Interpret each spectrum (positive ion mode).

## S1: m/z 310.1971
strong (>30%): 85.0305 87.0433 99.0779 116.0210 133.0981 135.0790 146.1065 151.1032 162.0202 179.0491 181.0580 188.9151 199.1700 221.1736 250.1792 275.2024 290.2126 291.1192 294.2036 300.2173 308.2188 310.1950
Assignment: Best ion formula, uncertain: C17H28NO4+. This scan alone may not settle the call. Much of the strong signal is not assigned to this ion. Retention time: 222 s.

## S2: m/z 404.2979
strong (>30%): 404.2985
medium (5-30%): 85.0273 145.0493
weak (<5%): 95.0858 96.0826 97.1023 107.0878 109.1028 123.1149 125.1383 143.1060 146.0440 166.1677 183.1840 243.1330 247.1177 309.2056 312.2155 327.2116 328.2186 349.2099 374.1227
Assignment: Low-mass fragments fit 109.1028 C8H13+, 97.1023 C7H13+, 96.0826 C6H10N+. Retention time: 224 s.

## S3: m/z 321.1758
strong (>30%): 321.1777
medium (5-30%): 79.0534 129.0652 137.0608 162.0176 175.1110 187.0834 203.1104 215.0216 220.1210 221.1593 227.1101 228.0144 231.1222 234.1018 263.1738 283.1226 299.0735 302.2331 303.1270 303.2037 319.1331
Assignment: Best ion formula, uncertain: C15H26N2NaO4+. This ion alone may not settle the call. Retention time: 234 s.

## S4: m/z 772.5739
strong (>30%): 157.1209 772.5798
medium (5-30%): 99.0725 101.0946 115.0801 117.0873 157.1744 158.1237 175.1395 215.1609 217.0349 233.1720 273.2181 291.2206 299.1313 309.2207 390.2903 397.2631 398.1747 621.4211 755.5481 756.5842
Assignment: Losses from the precursor: NH3 to 755.5481. Retention time: 410 s.

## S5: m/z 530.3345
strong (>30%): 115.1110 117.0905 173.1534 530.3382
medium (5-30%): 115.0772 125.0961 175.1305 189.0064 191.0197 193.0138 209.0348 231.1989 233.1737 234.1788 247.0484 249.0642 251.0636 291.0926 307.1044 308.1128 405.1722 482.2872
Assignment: Low-mass fragments fit 115.0772 C6H11O2+. Retention time: 493 s.

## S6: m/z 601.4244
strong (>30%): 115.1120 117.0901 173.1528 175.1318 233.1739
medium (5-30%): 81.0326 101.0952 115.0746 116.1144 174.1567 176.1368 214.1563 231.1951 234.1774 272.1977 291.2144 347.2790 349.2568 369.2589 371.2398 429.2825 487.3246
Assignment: Ranked ion formulas (unconfirmed): C40H57O4+, score 0.31. Retention time: 516 s.

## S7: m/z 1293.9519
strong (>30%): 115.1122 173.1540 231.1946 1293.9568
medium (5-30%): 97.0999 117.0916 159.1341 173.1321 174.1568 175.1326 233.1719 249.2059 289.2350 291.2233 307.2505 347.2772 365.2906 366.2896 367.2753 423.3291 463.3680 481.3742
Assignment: Low-mass fragments fit 97.0999 C7H13+. Retention time: 544 s.

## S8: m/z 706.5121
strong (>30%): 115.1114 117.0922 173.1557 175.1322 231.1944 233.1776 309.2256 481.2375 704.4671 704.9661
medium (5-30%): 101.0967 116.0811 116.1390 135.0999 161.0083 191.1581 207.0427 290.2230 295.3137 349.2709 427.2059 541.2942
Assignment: Low-mass fragments fit 173.1557 C10H21O2+, 135.0999 C6H15O3+. Retention time: 552 s.

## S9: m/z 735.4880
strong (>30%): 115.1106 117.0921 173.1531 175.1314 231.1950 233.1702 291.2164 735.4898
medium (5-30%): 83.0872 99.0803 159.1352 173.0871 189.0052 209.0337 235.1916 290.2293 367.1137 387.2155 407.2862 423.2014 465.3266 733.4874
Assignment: Low-mass fragments fit 83.0872 C6H11+. Retention time: 560 s.

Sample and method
Sample origin: Homo sapiens
Acquired on: maXis
Preparation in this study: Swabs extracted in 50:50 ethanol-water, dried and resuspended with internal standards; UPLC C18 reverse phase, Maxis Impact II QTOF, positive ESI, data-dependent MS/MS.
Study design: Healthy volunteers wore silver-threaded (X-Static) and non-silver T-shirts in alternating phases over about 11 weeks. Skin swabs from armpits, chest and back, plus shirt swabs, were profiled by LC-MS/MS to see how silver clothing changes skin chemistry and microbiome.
Material: skin swab, armpit
Time: Week 3
Clinical group: healthy
Method: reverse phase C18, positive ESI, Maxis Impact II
Project: Lululemon clothes study
MassIVE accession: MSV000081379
